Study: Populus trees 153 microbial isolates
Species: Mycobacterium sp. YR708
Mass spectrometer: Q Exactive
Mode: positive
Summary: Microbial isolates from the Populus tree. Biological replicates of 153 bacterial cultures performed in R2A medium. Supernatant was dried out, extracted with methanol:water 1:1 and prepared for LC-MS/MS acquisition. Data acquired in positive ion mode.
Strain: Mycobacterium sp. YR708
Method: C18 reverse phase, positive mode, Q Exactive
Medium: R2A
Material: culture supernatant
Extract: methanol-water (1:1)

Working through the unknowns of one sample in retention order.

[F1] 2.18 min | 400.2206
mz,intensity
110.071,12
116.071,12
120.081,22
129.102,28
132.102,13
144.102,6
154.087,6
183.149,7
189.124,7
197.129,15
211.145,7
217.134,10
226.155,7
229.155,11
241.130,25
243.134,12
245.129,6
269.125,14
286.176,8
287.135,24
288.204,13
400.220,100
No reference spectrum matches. Formula: undetermined. Fragments with one fitting formula: 154.087 C8H12NO2+, 144.102 C7H14NO2+, 132.102 C6H14NO2+, 116.071 C5H10NO2+, 110.071 C5H8N3+. Commonly read as 110.071 (histidine immonium), though other structures fit.

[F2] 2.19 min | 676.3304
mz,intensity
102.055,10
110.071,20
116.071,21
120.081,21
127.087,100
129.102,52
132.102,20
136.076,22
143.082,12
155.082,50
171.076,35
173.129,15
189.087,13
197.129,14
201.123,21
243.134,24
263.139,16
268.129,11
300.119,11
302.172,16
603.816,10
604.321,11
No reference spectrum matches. Formula: undetermined. Fragments with one fitting formula: 173.129 C8H17N2O2+, 171.076 C7H11N2O3+, 155.082 C7H11N2O2+, 143.082 C6H11N2O2+, 136.076 C8H10NO+, 132.102 C6H14NO2+, 127.087 C6H11N2O+, 116.071 C5H10NO2+, 110.071 C5H8N3+, 102.055 C4H8NO2+. Commonly read as 136.076 (tyrosine immonium), 110.071 (histidine immonium), though other structures fit.

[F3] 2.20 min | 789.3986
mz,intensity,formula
110.071,13,C5H8N3+
127.087,11,C6H11N2O+
129.102,29,
169.134,20,C9H17N2O+
171.076,20,C7H11N2O3+
197.129,18,C10H17N2O2+
199.108,16,C9H15N2O3+
268.129,18,C12H18N3O4+
298.176,14,C14H24N3O4+
361.135,10,
367.198,14,
373.172,11,
385.209,10,
436.220,9,
454.230,15,
472.240,9,
559.235,17,C22H35N6O11+
630.309,9,C26H44N7O11+
658.306,27,
690.332,38,C28H48N7O13+
771.387,13,C33H55N8O13+
789.401,100,precursor
Tentative composition C33H57N8O14+.

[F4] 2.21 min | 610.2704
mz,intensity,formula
110.071,25,C5H8N3+
120.081,40,
127.087,16,C6H11N2O+
129.102,100,
136.076,25,C8H10NO+
143.118,29,C7H15N2O+
148.060,19,C5H10NO4+
155.082,18,C7H11N2O2+
171.077,34,C7H11N2O3+
183.149,42,C10H19N2O+
186.124,17,C8H16N3O2+
215.139,18,C10H19N2O3+
221.092,19,C11H13N2O3+
229.155,22,C11H21N2O3+
243.134,19,C11H19N2O4+
293.113,26,C14H17N2O5+
353.219,29,C17H29N4O4+
434.240,32,C21H32N5O5+
435.245,16,
440.239,21,C21H34N3O7+
525.273,21,
525.774,27,
C27H40N5O11+; most likely C27H39N5O11 as [M+H]+. No structure assigned.

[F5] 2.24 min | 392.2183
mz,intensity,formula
120.081,4,
136.076,3,
165.055,2,
166.086,2,
182.081,5,C9H12NO3+
183.149,20,C10H19N2O+
211.144,15,C11H19N2O2+
279.134,100,C14H19N2O4+
280.138,9,
392.218,9,precursor
Tentatively Ile-Pro-Tyr, CCC(C)C(N)C(=O)N1CCCC1C(=O)NC(Cc1ccc(O)cc1)C(=O)O or a related isomer (C20H29N3O5, [M+H]+). Class: Carboxylic acids and derivatives.
Candidates for C20H29N3O5 [M+H]+, with the chance of each: Ile-Pro-Tyr, CCC(C)C(N)C(=O)N1CCCC1C(=O)NC(Cc1ccc(O)cc1)C(=O)O 16%; Leu-Pro-Tyr, CC(C)CC(N)C(=O)N1CCCC1C(=O)NC(Cc1ccc(O)cc1)C(=O)O 11%; none of these 73%

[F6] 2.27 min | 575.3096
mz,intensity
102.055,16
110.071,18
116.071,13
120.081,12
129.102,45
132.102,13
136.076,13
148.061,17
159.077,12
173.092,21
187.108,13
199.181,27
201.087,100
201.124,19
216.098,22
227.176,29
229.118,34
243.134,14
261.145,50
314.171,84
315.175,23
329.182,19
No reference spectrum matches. Formula: undetermined. Fragments with one fitting formula: 173.092 C7H13N2O3+, 159.077 C6H11N2O3+, 148.061 C5H10NO4+, 136.076 C8H10NO+, 132.102 C6H14NO2+, 116.071 C5H10NO2+, 110.071 C5H8N3+, 102.055 C4H8NO2+. Commonly read as 110.071 (histidine immonium), though other structures fit.

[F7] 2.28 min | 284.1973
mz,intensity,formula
112.076,3,
126.091,9,C7H12NO+
129.102,2,
132.102,11,C6H14NO2+
141.102,3,
197.129,18,C10H17N2O2+
197.165,4,C11H21N2O+
207.149,2,
224.176,6,C12H22N3O+
225.124,2,
225.160,83,C12H21N2O2+
226.163,6,
242.186,71,C12H24N3O2+
243.134,11,
243.190,5,
256.202,6,C13H26N3O2+
266.186,4,C14H24N3O2+
267.113,4,
284.197,100,precursor
Composition C14H26N3O3+; not identified further. A better scan would help confirm this.
Candidates for C14H25N3O3 [M+H]+, with the chance of each: CC(=O)NCCCCC1NC(=O)C(CC(C)C)NC1=O (in silico) 11%; none of these 89%

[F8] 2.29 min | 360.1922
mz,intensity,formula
116.071,8,C5H10NO2+
120.081,5,
126.055,7,C6H8NO2+
132.102,3,
143.118,7,C7H15N2O+
166.086,3,
167.118,3,
171.113,4,C8H15N2O2+
189.123,8,C8H17N2O3+
195.113,7,C10H15N2O2+
201.123,3,
213.123,2,
217.134,47,C13H17N2O+
218.137,4,
229.155,10,C11H21N2O3+
245.129,17,C14H17N2O2+
263.139,100,C14H19N2O3+
264.143,7,
360.192,50,precursor
Tentatively Pro-Pro-Phe, O=C(O)C(Cc1ccccc1)NC(=O)C1CCCN1C(=O)C1CCCN1 or a related isomer (C19H25N3O4, [M+H]+).
Candidates for C19H25N3O4 [M+H]+, with the chance of each: Pro-Pro-Phe, O=C(O)C(Cc1ccccc1)NC(=O)C1CCCN1C(=O)C1CCCN1 54%; Pro-Phe-Pro, O=C(NC(Cc1ccccc1)C(=O)N1CCCC1C(=O)O)C1CCCN1 9%; none of these 37%

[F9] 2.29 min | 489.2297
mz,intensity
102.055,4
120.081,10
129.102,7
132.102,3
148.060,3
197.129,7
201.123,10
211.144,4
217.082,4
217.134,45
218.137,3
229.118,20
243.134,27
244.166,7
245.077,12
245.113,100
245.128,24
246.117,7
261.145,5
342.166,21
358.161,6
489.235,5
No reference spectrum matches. Formula: undetermined.

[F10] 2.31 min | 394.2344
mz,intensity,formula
110.071,19,C5H8N3+
116.071,11,C5H10NO2+
120.081,59,
128.107,19,C7H14NO+
129.102,27,
136.076,16,C8H10NO+
166.086,90,C9H12NO2+
182.081,17,C9H12NO3+
183.113,52,C9H15N2O2+
183.149,11,C10H19N2O+
185.165,100,C10H21N2O+
201.123,86,C9H17N2O3+
211.108,17,C10H15N2O3+
213.124,12,C10H17N2O3+
213.160,25,C11H21N2O2+
229.118,15,C10H17N2O4+
280.138,10,
281.074,14,
311.069,32,
312.072,22,
329.080,47,
330.083,27,
Tentatively Val-Leu-Tyr, CC(C)CC(NC(=O)C(N)C(C)C)C(=O)NC(Cc1ccc(O)cc1)C(=O)O or a related isomer (C20H31N3O5, [M+H]+). Class: Polypeptides.

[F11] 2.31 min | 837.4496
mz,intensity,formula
127.087,8,C6H11N2O+
155.081,12,C7H11N2O2+
169.134,7,C9H17N2O+
254.150,11,C12H20N3O3+
256.129,7,C11H18N3O4+
272.161,19,C12H22N3O4+
283.177,7,C13H23N4O3+
311.172,9,
329.182,15,
481.278,7,
491.262,26,
509.272,34,C23H37N6O7+
527.283,41,C23H39N6O8+
538.298,10,C24H40N7O7+
548.283,15,C25H38N7O7+
566.294,30,C25H40N7O8+
584.304,65,C25H42N7O9+
585.307,13,
734.422,7,
744.404,10,C37H56N6O10+•
762.415,22,
837.447,100,precursor
Tentative composition C42H61N8O10+. This ion alone may not settle the call.

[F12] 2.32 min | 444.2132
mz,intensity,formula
110.071,3,
116.071,3,
118.086,3,
120.081,4,
129.102,7,
130.050,2,
136.076,100,C8H10NO+
137.079,5,
169.134,5,C9H17N2O+
175.119,4,
183.149,3,
185.092,4,C8H13N2O3+
185.165,3,
197.128,3,
201.123,2,
213.087,5,C9H13N2O4+
229.155,7,C11H21N2O3+
281.150,17,C14H21N2O4+
299.139,73,C17H19N2O3+
300.143,8,
312.156,3,
327.134,5,C18H19N2O4+
Tentatively Tyr-Tyr-Val, CC(C)C(NC(=O)C(Cc1ccc(O)cc1)NC(=O)C(N)Cc1ccc(O)cc1)C(=O)O or a related isomer (C23H29N3O6, [M+H]+).
Candidates for C23H29N3O6 [M+H]+, with the chance of each: Tyr-Tyr-Val, CC(C)C(NC(=O)C(Cc1ccc(O)cc1)NC(=O)C(N)Cc1ccc(O)cc1)C(=O)O 55%; none of these 45%

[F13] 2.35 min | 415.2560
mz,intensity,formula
103.039,26,C4H7O3+
110.071,8,C5H8N3+
116.071,10,C5H10NO2+
120.081,16,
129.102,23,
132.102,7,C6H14NO2+
136.062,23,
136.076,9,C8H10NO+
148.062,17,
166.086,11,C9H12NO2+
169.134,14,C9H17N2O+
171.113,40,C8H15N2O2+
181.134,18,C10H17N2O+
197.129,25,C10H17N2O2+
199.108,44,C9H15N2O3+
204.125,100,
207.113,39,C11H15N2O2+
209.129,10,C11H17N2O2+
217.155,28,C10H21N2O3+
298.176,27,C14H24N3O4+
314.208,42,C15H28N3O4+
415.256,39,precursor
C19H35N4O6+; most likely C19H34N4O6 as [M+H]+. No structure assigned.

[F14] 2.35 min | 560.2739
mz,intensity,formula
104.053,23,C4H10NS+
110.071,15,C5H8N3+
129.102,41,
169.134,17,C9H17N2O+
183.149,32,C10H19N2O+
197.129,29,C10H17N2O2+
199.108,14,C9H15N2O3+
201.087,17,C8H13N2O4+
201.106,29,C9H17N2OS+
211.144,33,C11H19N2O2+
215.139,18,C10H19N2O3+
219.098,13,C8H15N2O5+
229.101,30,
243.134,42,C11H19N2O4+
245.114,18,C10H17N2O5+
298.176,17,C14H24N3O4+
328.223,13,C16H30N3O4+
340.187,34,C16H26N3O5+
342.185,100,C16H28N3O3S+
429.235,43,C19H33N4O7+
471.228,34,C21H35N4O6S+
560.275,39,precursor
C24H42N5O8S+; most likely C24H41N5O8S as [M+H]+. No structure assigned.

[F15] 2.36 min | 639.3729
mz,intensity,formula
110.071,4,
116.071,3,
120.081,3,
127.087,2,
129.102,10,
136.076,3,
141.102,5,C7H13N2O+
166.086,3,
169.097,10,C8H13N2O2+
171.076,3,
199.181,3,
213.123,2,
217.082,4,C8H13N2O5+
227.176,5,C12H23N2O2+
229.118,2,
245.077,5,
245.114,28,C10H17N2O5+
310.177,3,
342.166,100,C15H24N3O6+
343.170,10,
360.104,6,C13H18N3O9+
413.204,13,C18H29N4O7+
C30H51N6O9+; most likely C30H50N6O9 as [M+H]+. No structure assigned.

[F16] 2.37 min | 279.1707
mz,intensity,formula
120.081,47,
121.084,2,
166.086,100,C9H12NO2+
167.090,5,
233.165,8,C14H21N2O+
279.171,33,precursor
Tentatively H-Leu-Phe-OH, CC(C)CC(N)C(=O)NC(Cc1ccccc1)C(=O)O or a related isomer (C15H22N2O3, [M+H]+).

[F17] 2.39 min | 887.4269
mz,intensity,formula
110.071,12,C5H8N3+
127.087,15,C6H11N2O+
129.102,22,
143.082,16,C6H11N2O2+
155.082,18,C7H11N2O2+
169.134,28,C9H17N2O+
171.077,29,C7H11N2O3+
197.129,20,C10H17N2O2+
211.144,13,C11H19N2O2+
226.119,49,C10H16N3O3+
268.129,11,C12H18N3O4+
284.124,14,C12H18N3O5+
341.146,13,
358.172,100,
359.177,13,
383.193,19,
429.210,15,
459.224,16,
473.224,33,
502.266,13,
530.260,19,
887.419,11,precursor
Tentative composition C40H59N10O13+.

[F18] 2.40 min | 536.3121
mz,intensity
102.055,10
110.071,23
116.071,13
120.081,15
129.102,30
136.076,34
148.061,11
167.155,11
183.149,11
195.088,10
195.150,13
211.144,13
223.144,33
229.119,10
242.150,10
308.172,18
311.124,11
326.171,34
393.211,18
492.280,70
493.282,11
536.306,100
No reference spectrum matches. Formula: undetermined. Fragments with one fitting formula: 167.155 C10H19N2+, 148.061 C5H10NO4+, 136.076 C8H10NO+, 116.071 C5H10NO2+, 110.071 C5H8N3+, 102.055 C4H8NO2+. Commonly read as 136.076 (tyrosine immonium), 110.071 (histidine immonium), though other structures fit.

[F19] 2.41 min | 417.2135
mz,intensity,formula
110.071,4,
116.071,3,
120.081,6,
127.087,8,C6H11N2O+
129.102,6,
132.102,3,
155.082,10,C7H11N2O2+
159.113,2,
173.092,100,C7H13N2O3+
174.096,4,
187.108,3,
189.123,3,
201.123,6,C9H17N2O3+
204.125,5,
217.134,35,C13H17N2O+
229.119,3,
231.171,2,
245.129,15,C14H17N2O2+
263.139,4,C14H19N2O3+
286.139,2,
320.161,5,C16H22N3O4+
417.216,3,precursor
Tentatively O=C(O)CNC(=O)C1CCCN1C(=O)C(Cc1ccccc1)NC(=O)C1CCCN1 or a related isomer (C21H28N4O5, [M+H]+).
Candidates for C21H28N4O5 [M+H]+, with the chance of each: O=C(O)CNC(=O)C1CCCN1C(=O)C(Cc1ccccc1)NC(=O)C1CCCN1 51%; none of these 49%

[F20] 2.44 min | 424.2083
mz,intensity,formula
102.055,4,C4H8NO2+
132.102,5,C6H14NO2+
136.076,82,C8H10NO+
137.079,4,
147.044,2,
197.129,6,C10H17N2O2+
202.086,13,C12H12NO2+
213.123,10,C10H17N2O3+
220.097,3,
243.134,29,C11H19N2O4+
244.138,2,
247.108,4,
261.145,3,
265.118,100,C13H17N2O4+
266.122,9,
293.113,34,C14H17N2O5+
294.117,3,
Tentatively Tyr-Leu-Glu, CC(C)CC(NC(=O)C(N)Cc1ccc(O)cc1)C(=O)NC(CCC(=O)O)C(=O)O or a related isomer (C20H29N3O7, [M+H]+).

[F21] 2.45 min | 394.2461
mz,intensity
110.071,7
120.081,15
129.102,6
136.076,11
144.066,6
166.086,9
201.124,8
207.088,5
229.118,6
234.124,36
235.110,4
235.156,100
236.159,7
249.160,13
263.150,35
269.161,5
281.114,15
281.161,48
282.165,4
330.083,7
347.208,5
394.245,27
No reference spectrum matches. Ranked ion formulas (unconfirmed): C19H32N5O4+ (score 0.53, explains 85%). If right, neutral C19H31N5O4, [M+H]+. Assuming C19H32N5O4+: fragment formulas: 347.208 C18H27N4O3+, 281.161 C13H21N4O3+, 269.161 C12H21N4O3+, 263.150 C13H19N4O2+, 249.160 C14H21N2O2+, 235.156 C12H19N4O+, 234.124 C12H16N3O2+, 229.118 C10H17N2O4+, 207.088 C9H11N4O2+, 201.124 C9H17N2O3+, 166.086 C9H12NO2+, 144.066 C6H10NO3+, 136.076 C8H10NO+, 110.071 C5H8N3+.

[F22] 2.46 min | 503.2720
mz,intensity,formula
102.055,3,
129.102,3,
132.102,12,C6H14NO2+
197.129,13,C10H17N2O2+
215.139,34,C10H19N2O3+
216.143,2,
225.124,3,
241.082,4,
243.134,100,C11H19N2O4+
244.138,7,
259.093,4,C10H15N2O6+
261.145,6,C11H21N2O5+
354.166,2,
372.177,9,C16H26N3O7+
Tentatively CC(C)CC(N)C(=O)NC(CCC(=O)O)C(=O)NC(CCC(=O)O)C(=O)NC(CC(C)C)C(=O)O or a related isomer (C22H38N4O9, [M+H]+). Class: Polypeptides.
Candidates for C22H38N4O9 [M+H]+, with the chance of each: CC(C)CC(N)C(=O)NC(CCC(=O)O)C(=O)NC(CCC(=O)O)C(=O)NC(CC(C)C)C(=O)O 16%; none of these 84%
